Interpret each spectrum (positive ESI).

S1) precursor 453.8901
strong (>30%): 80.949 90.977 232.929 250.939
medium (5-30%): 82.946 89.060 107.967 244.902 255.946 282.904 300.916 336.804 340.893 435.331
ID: Reads as inorganic or metal-containing ion. (p = 0.80). Eluted at 35 s.

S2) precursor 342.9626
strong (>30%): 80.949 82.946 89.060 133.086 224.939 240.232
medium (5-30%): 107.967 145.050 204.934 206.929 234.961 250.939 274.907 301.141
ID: By mass alone: 89.060 C4H9O2+. Eluted at 35 s.

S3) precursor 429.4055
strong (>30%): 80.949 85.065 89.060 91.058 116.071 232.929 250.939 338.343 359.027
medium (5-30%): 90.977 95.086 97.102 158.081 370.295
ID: Mass differences fit C3H9NO2 to 338.343. By mass alone: 116.071 C5H10NO2+, 97.102 C7H13+, 95.086 C7H11+, 89.060 C4H9O2+, 85.065 C5H9O+. Eluted at 36 s.

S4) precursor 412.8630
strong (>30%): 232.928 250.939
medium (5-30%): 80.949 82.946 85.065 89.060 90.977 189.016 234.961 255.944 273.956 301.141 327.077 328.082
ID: By mass alone: 89.060 C4H9O2+, 85.065 C5H9O+. Eluted at 36 s.

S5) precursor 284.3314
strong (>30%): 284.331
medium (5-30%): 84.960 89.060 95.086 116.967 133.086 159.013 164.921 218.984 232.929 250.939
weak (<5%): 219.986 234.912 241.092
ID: Best ion formula, uncertain: C19H42N+. The call may need more than this one scan. Eluted at 36 s.

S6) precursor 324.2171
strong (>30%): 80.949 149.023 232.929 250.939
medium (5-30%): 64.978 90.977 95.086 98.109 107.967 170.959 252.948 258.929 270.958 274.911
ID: Best ion formula, uncertain: C18H30NO4+. Some main peaks are unassigned, so the spectrum may be mixed. Eluted at 37 s.

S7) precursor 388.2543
strong (>30%): 89.060 [C4H9O2+] 133.086 [C6H13O3+] 232.928 250.939
medium (5-30%): 80.949 90.977 115.087 177.112 [C8H17O4+] 206.929 224.940 234.961 251.942 273.955 296.889
ID: [M+NH4]+ of C16H34O9, probably Octaethylene glycol, OCCOCCOCCOCCOCCOCCOCCOCCO. Likely class: Organooxygen compounds. (p = 0.87). Eluted at 38 s.
Ranked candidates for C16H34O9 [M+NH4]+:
Octaethylene glycol, OCCOCCOCCOCCOCCOCCOCCOCCO 87%
other 13%

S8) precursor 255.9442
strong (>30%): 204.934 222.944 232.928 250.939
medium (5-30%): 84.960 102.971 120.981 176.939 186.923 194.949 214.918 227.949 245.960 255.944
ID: Reads as inorganic or metal-containing ion. (p = 0.80). Eluted at 38 s.

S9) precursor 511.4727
strong (>30%): 57.071 [C4H9+] 71.086 [C5H11+] 85.102 [C6H13+] 101.060 [C5H9O2+] 111.044 [C6H7O2+] 129.055 [C6H9O3+] 147.065 [C6H11O4+]
medium (5-30%): 67.979 80.949 89.060 90.977 99.118 [C7H15+] 113.133 [C8H17+] 133.086
ID: Composition C32H63O4+; not identified further. A better scan would help confirm this. (p = 0.96). Eluted at 39 s.

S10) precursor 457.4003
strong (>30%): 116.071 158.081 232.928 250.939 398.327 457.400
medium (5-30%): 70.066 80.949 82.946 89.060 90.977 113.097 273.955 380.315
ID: By mass alone: 116.071 C5H10NO2+, 113.097 C7H13O+, 89.060 C4H9O2+, 70.066 C4H8N+. Eluted at 39 s.

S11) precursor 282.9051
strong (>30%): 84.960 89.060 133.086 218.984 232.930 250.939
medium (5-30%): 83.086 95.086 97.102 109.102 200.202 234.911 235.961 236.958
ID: Not annotated. Eluted at 40 s.

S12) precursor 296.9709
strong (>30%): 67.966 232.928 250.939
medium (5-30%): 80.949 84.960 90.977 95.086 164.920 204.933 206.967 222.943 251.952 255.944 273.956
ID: By mass alone: 95.086 C7H11+. Eluted at 40 s.

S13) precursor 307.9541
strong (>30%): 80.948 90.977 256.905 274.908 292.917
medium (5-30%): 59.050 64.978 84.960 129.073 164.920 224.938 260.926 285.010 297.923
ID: Reads as inorganic or metal-containing ion. (p = 0.80). Eluted at 40 s.

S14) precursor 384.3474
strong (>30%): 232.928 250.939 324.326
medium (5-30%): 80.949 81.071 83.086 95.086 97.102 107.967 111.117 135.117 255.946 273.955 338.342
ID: Composition C23H46NO3+; not identified further. Some main peaks are unassigned, so the spectrum may be mixed. Eluted at 41 s.

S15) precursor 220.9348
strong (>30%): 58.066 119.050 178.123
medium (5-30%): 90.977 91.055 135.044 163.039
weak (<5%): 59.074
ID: No annotation. Eluted at 42 s.

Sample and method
Acquired on: Q Exactive Plus
This injection: run type: pooled QC
Study: Integrated non-targeted lipidomics and metabolomics analyses for fluctuations of neonicotinoids imidacloprid and acetamiprid on Neuro-2a cells
